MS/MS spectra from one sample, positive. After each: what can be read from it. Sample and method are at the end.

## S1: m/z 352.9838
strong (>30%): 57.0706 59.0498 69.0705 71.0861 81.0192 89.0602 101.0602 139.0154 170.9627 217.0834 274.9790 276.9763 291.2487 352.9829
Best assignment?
Fragments with one fitting formula: 101.0602 C5H9O2+, 89.0602 C4H9O2+, 71.0861 C5H11+, 69.0705 C5H9+, 59.0498 C3H7O+. Often a marker: 89.0602 (polyethylene glycol unit); isomers are possible. RT 20.2 min.

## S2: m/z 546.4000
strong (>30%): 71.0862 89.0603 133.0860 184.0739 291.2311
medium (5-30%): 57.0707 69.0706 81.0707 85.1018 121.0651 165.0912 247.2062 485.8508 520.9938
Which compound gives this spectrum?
Fragments with one fitting formula: 133.0860 C6H13O3+, 121.0651 C8H9O+, 89.0603 C4H9O2+, 85.1018 C6H13+, 71.0862 C5H11+, 69.0706 C5H9+. Often a marker: 133.0860 (polyethylene glycol unit), 89.0603 (polyethylene glycol unit); isomers are possible. RT 20.2 min.

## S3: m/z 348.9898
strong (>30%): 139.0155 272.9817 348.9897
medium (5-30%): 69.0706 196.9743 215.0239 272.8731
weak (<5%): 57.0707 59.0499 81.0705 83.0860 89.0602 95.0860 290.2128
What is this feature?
The ion is C9H18Cl3NaO4P+. RT 20.1 min.

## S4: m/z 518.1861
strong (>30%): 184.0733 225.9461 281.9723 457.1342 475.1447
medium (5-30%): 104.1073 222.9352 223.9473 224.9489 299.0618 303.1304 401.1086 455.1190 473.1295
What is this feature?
Neutral losses: C2H7N to 473.1295. Fragments with one fitting formula: 104.1073 C5H14NO+. Often a marker: 104.1073 (choline); isomers are possible. RT 20.0 min.

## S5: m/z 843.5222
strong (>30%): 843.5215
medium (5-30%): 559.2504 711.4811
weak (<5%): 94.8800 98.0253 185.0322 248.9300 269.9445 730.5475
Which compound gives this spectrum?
Best ion formula, uncertain: C46H76NaO12+. RT 20.2 min.

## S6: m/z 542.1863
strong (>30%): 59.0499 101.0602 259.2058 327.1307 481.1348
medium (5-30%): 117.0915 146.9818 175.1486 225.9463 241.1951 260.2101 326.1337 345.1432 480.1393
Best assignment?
Fragments with one fitting formula: 117.0915 C6H13O2+, 101.0602 C5H9O2+. RT 20.1 min.

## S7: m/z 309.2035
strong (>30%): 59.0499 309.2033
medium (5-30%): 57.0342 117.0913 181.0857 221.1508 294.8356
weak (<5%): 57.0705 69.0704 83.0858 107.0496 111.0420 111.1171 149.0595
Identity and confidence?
Tentatively 2,2,4-Trimethyl-1,3-pentadienol diisobutyrate, CC(C)C(=O)OCC(C)(C)C(OC(=O)C(C)C)C(C)C (C16H30O4, [M+Na]+). (p = 0.52). RT 20.3 min.
Fragment ions: 57.0342 C3H5O+ | 57.0705 C4H9+ | 59.0499 C3H7O+ | 111.0420 C4H8NaO2+ | 111.1171 C8H15+ | 117.0913 C6H13O2+ | 309.2033 C16H30NaO4+ precursor
Ranked candidates for C16H30O4 [M+Na]+: 52% 2,2,4-Trimethyl-1,3-pentadienol diisobutyrate, CC(C)C(=O)OCC(C)(C)C(OC(=O)C(C)C)C(C)C | 48% none of these

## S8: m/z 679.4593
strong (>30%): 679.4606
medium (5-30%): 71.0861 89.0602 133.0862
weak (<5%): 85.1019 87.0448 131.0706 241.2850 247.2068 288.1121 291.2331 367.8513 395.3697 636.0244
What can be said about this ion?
Tentatively PPG (11), CC(O)COC(C)COC(C)COC(C)COC(C)COC(C)COC(C)COC(C)COC(C)COC(C)COC(C)CO (C33H68O12, [M+Na]+). Class: Organooxygen compounds. This ion alone may not settle the call. (p = 0.63). RT 20.0 min.
Fragment ions: 71.0861 C5H11+ | 85.1019 C6H13+ | 87.0448 C4H7O2+ | 89.0602 C4H9O2+ | 131.0706 C6H11O3+ | 133.0862 C6H13O3+ | 247.2068 C17H27O+ | 291.2331 C19H31O2+ | 679.4606 C33H68NaO12+ precursor

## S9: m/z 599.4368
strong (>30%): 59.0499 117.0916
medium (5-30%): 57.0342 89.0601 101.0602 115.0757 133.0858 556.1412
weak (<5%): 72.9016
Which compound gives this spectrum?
[M+H]+ of C30H62O11; a weak lead is CC(O)COC(C)COC(C)COC(C)COC(C)COCC(C)OCC(C)OCC(C)OCC(C)OCC(C)O or something close to it. Class: Organooxygen compounds. (p = 0.52). RT 20.2 min.
Fragment ions: 57.0342 C3H5O+ | 59.0499 C3H7O+ | 89.0601 C4H9O2+ | 101.0602 C5H9O2+ | 115.0757 C6H11O2+ | 117.0916 C6H13O2+ | 133.0858 C6H13O3+
Ranked candidates for C30H62O11 [M+H]+: 30% PPG (10), CC(O)COC(C)COC(C)COC(C)COC(C)COC(C)COC(C)COC(C)COC(C)COC(C)CO | 13% CC(O)COC(C)COC(C)COC(C)COC(C)COCC(C)OCC(C)OCC(C)OCC(C)OCC(C)O | 57% none of these

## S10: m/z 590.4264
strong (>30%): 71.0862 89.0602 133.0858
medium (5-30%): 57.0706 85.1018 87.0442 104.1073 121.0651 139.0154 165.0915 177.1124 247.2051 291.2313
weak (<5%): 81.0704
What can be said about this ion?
[M+NH4]+ of C31H56O9; a weak lead is CCCCCCCCCc1ccc(OCCOCCOCCOCCOCCOCCOCCOCCO)cc1 or something close to it. Class: Phenol ethers. (p = 0.53). RT 20.1 min.
Fragment ions: 57.0706 C4H9+ | 71.0862 C5H11+ | 81.0704 C6H9+ | 85.1018 C6H13+ | 87.0442 C4H7O2+ | 121.0651 C8H9O+ | 165.0915 C10H13O2+
Ranked candidates for C31H56O9 [M+NH4]+: 42% CCCCCCCCCc1ccc(OCCOCCOCCOCCOCCOCCOCCOCCO)cc1 | 7% CCCCCCC(C)(C)c1ccc(OCCOCCOCCOCCOCCOCCOCCOCCO)cc1 | 3% CCC(C)CCC(CC)c1ccc(OCCOCCOCCOCCOCCOCCOCCOCCO)cc1 | 48% none of these

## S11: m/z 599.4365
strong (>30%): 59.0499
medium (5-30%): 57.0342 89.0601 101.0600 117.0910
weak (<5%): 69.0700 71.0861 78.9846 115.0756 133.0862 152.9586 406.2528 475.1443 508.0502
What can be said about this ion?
[M+H]+ of C30H62O11; a weak lead is CC(O)COC(C)COC(C)COC(C)COC(C)COCC(C)OCC(C)OCC(C)OCC(C)OCC(C)O or something close to it. Class: Organooxygen compounds. (p = 0.52). RT 20.0 min.
Fragment ions: 57.0342 C3H5O+ | 59.0499 C3H7O+ | 89.0601 C4H9O2+ | 101.0600 C5H9O2+ | 117.0910 C6H13O2+
Ranked candidates for C30H62O11 [M+H]+: 30% PPG (10), CC(O)COC(C)COC(C)COC(C)COC(C)COC(C)COC(C)COC(C)COC(C)COC(C)CO | 13% CC(O)COC(C)COC(C)COC(C)COC(C)COCC(C)OCC(C)OCC(C)OCC(C)OCC(C)O | 57% none of these

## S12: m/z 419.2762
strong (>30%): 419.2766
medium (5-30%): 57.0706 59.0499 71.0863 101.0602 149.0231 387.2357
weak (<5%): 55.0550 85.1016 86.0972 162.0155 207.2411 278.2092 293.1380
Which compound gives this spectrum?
Fragments with one fitting formula: 101.0602 C5H9O2+, 86.0972 C5H12N+, 85.1016 C6H13+. RT 20.2 min.

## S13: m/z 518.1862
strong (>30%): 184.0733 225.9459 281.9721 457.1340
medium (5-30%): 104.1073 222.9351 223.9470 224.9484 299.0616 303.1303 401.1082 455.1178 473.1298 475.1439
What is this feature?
Neutral losses: C2H7N to 473.1298. Fragments with one fitting formula: 104.1073 C5H14NO+. Often a marker: 104.1073 (choline); isomers are possible. RT 20.3 min.

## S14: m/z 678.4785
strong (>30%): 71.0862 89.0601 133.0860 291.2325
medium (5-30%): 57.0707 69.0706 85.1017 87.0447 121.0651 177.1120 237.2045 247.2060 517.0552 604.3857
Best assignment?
[M+NH4]+ of C35H64O11; a weak lead is CC(C)CCCCCCc1ccc(OCCOCCOCCOCCOCCOCCOCCOCCOCCOCCO)cc1 or something close to it. Class: Phenol ethers. (p = 0.52). RT 20.2 min.
Fragment ions: 57.0707 C4H9+ | 69.0706 C5H9+ | 71.0862 C5H11+ | 85.1017 C6H13+ | 87.0447 C4H7O2+ | 89.0601 C4H9O2+ | 121.0651 C8H9O+ | 133.0860 C6H13O3+ | 177.1120 C8H17O4+ | 247.2060 C17H27O+ | 291.2325 C19H31O2+
Ranked candidates for C35H64O11 [M+NH4]+: 29% CCCCCCCCCc1ccc(OCCOCCOCCOCCOCCOCCOCCOCCOCCOCCO)cc1 | 14% CCCCCCC(C)(C)c1ccc(OCCOCCOCCOCCOCCOCCOCCOCCOCCOCCO)cc1 | 6% CC(C)C(C)CC(C)(C)c1ccc(OCCOCCOCCOCCOCCOCCOCCOCCOCCOCCO)cc1 | 3% CC(C)CCCCCCc1ccc(OCCOCCOCCOCCOCCOCCOCCOCCOCCOCCO)cc1 | 48% none of these

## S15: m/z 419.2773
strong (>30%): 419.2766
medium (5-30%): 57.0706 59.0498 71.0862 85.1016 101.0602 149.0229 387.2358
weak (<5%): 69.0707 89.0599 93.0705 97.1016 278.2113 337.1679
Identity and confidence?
Fragments with one fitting formula: 101.0602 C5H9O2+, 97.1016 C7H13+, 93.0705 C7H9+, 89.0599 C4H9O2+, 85.1016 C6H13+, 71.0862 C5H11+, 59.0498 C3H7O+. RT 20.1 min.

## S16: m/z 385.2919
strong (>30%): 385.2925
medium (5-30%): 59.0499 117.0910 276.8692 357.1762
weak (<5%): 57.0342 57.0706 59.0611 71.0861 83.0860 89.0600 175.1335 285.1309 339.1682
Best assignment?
Fragments with one fitting formula: 117.0910 C6H13O2+, 89.0600 C4H9O2+, 83.0860 C6H11+, 71.0861 C5H11+. RT 20.1 min.

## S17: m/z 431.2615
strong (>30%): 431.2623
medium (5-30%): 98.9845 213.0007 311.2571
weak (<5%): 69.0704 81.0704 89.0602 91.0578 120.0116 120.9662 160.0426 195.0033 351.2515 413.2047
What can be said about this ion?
Likely formula C20H40O8 ([M+Na]+, ion C20H40NaO8+). This ion alone may not settle the call. (p = 0.80). RT 20.2 min.
Fragment ions: 69.0704 C5H9+ | 81.0704 C6H9+ | 89.0602 C4H9O2+ | 311.2571 C17H36NaO3+ | 351.2515 C19H36NaO4+ | 431.2623 C20H40NaO8+ precursor

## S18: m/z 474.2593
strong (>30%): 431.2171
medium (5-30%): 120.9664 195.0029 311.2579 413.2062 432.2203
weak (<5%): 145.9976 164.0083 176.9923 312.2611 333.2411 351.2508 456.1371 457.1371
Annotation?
Tentatively the lipid LPE 16:1 (C21H42NO7P, [M+Na]+). (p = 0.52). RT 20.1 min.
Fragment ions: 164.0083 C2H8NNaO4P+ | 195.0029 C3H9NaO6P+ | 311.2579 C19H35O3+ | 351.2508 C19H36NaO4+ | 413.2062 C19H35NaO6P+ | 431.2171 C19H37NaO7P+

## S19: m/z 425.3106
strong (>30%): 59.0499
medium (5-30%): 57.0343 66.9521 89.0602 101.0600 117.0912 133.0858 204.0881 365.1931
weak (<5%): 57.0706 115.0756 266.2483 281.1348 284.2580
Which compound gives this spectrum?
[M+H]+ of C21H44O8, probably PPG (7), CC(O)COC(C)COC(C)COC(C)COC(C)COC(C)COC(C)CO. Class: Organooxygen compounds. (p = 0.70). RT 20.0 min.
Fragment ions: 57.0343 C3H5O+ | 59.0499 C3H7O+ | 89.0602 C4H9O2+ (*COC(C)CO) | 101.0600 C5H9O2+ | 117.0912 C6H13O2+ | 133.0858 C6H13O3+
Ranked candidates for C21H44O8 [M+H]+: 70% PPG (7), CC(O)COC(C)COC(C)COC(C)COC(C)COC(C)COC(C)CO | 30% none of these

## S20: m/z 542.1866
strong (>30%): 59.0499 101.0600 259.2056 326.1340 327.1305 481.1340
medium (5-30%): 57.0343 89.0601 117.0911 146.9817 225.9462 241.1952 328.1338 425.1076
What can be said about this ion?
Fragments with one fitting formula: 117.0911 C6H13O2+, 101.0600 C5H9O2+, 89.0601 C4H9O2+. RT 20.2 min.

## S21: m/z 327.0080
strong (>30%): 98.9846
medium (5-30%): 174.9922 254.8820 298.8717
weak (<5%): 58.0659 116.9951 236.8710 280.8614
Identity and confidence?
Best ion formula, uncertain: C9H19Cl3O4P+. RT 20.1 min.

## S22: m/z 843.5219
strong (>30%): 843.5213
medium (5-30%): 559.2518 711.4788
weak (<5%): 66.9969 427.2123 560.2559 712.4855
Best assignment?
Best ion formula, uncertain: C46H76NaO12+. This scan alone may not settle the call. (p = 0.72). RT 20.3 min.
Fragment ions: 427.2123 C25H31O6+ | 559.2518 C28H40NaO10+ | 843.5213 C46H76NaO12+ precursor

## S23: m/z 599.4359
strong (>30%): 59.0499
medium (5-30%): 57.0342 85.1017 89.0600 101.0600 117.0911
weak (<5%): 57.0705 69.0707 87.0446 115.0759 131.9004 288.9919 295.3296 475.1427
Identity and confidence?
[M+H]+ of C30H62O11; a weak lead is CC(O)COC(C)COC(C)COC(C)COC(C)COCC(C)OCC(C)OCC(C)OCC(C)OCC(C)O or something close to it. Class: Organooxygen compounds. (p = 0.52). RT 20.1 min.
Fragment ions: 57.0342 C3H5O+ | 59.0499 C3H7O+ | 85.1017 C6H13+ | 89.0600 C4H9O2+ | 101.0600 C5H9O2+ | 117.0911 C6H13O2+
Ranked candidates for C30H62O11 [M+H]+: 30% PPG (10), CC(O)COC(C)COC(C)COC(C)COC(C)COC(C)COC(C)COC(C)COC(C)COC(C)CO | 13% CC(O)COC(C)COC(C)COC(C)COC(C)COCC(C)OCC(C)OCC(C)OCC(C)OCC(C)O | 57% none of these

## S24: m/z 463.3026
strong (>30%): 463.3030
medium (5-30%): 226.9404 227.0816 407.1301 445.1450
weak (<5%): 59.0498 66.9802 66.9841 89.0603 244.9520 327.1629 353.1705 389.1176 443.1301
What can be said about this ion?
Fragments with one fitting formula: 89.0603 C4H9O2+, 59.0498 C3H7O+. RT 20.2 min.

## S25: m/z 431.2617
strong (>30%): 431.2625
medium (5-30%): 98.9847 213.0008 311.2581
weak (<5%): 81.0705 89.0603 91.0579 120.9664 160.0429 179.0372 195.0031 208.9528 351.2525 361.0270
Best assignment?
Likely formula C20H40O8 ([M+Na]+, ion C20H40NaO8+). This ion alone may not settle the call. (p = 0.85). RT 20.1 min.
Fragment ions: 81.0705 C6H9+ | 89.0603 C4H9O2+ | 311.2581 C19H35O3+ | 351.2525 C19H36NaO4+ | 431.2625 C20H40NaO8+ precursor

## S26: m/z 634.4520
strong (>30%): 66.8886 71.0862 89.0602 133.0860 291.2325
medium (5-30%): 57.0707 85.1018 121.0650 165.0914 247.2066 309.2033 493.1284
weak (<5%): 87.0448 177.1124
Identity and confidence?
Tentatively Nonoxynol-9, CCCCCCCCCc1ccc(OCCOCCOCCOCCOCCOCCOCCOCCOCCO)cc1 (C33H60O10, [M+NH4]+). (p = 0.52). RT 20.1 min.
Fragment ions: 57.0707 C4H9+ | 71.0862 C5H11+ | 85.1018 C6H13+ | 87.0448 C4H7O2+ | 89.0602 C4H9O2+ | 121.0650 C8H9O+ | 133.0860 C6H13O3+ | 165.0914 C10H13O2+ | 177.1124 C8H17O4+ | 247.2066 C17H27O+ | 291.2325 C19H31O2+
Ranked candidates for C33H60O10 [M+NH4]+: 52% Nonoxynol-9, CCCCCCCCCc1ccc(OCCOCCOCCOCCOCCOCCOCCOCCOCCO)cc1 | 8% CCCCCCC(C)(C)c1ccc(OCCOCCOCCOCCOCCOCCOCCOCCOCCO)cc1 | 6% CCC(C)CC(C)(CC)c1ccc(OCCOCCOCCOCCOCCOCCOCCOCCOCCO)cc1 | 6% CCC(C)CCC(CC)c1ccc(OCCOCCOCCOCCOCCOCCOCCOCCOCCO)cc1 | 28% none of these

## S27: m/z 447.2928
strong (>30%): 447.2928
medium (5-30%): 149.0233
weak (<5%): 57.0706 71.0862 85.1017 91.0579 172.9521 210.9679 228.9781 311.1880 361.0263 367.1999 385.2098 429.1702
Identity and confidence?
The ion is C21H44NaO8+. This ion alone may not settle the call. RT 20.2 min.

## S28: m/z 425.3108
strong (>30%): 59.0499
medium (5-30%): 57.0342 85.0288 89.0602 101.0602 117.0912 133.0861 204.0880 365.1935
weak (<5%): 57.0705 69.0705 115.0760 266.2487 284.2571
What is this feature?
[M+H]+ of C21H44O8, probably PPG (7), CC(O)COC(C)COC(C)COC(C)COC(C)COC(C)COC(C)CO. Class: Organooxygen compounds. (p = 0.70). RT 20.1 min.
Fragment ions: 57.0342 C3H5O+ | 59.0499 C3H7O+ | 69.0705 C5H9+ | 85.0288 C4H5O2+ | 89.0602 C4H9O2+ (*COC(C)CO) | 101.0602 C5H9O2+ | 117.0912 C6H13O2+ | 133.0861 C6H13O3+
Ranked candidates for C21H44O8 [M+H]+: 70% PPG (7), CC(O)COC(C)COC(C)COC(C)COC(C)COC(C)COC(C)CO | 30% none of these

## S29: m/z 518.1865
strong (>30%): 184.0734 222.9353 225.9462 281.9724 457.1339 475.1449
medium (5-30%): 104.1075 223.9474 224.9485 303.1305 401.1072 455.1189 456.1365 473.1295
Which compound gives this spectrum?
Neutral losses: C2H7N to 473.1295. Fragments with one fitting formula: 104.1075 C5H14NO+. Often a marker: 104.1075 (choline); isomers are possible. RT 20.1 min.

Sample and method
Species: Bathymodiolus brooksi
Acquired on: Q Exactive
Preparation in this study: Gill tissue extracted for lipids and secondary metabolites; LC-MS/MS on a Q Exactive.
Material: gill tissue
Data set: Bathymodiolus comp
Repository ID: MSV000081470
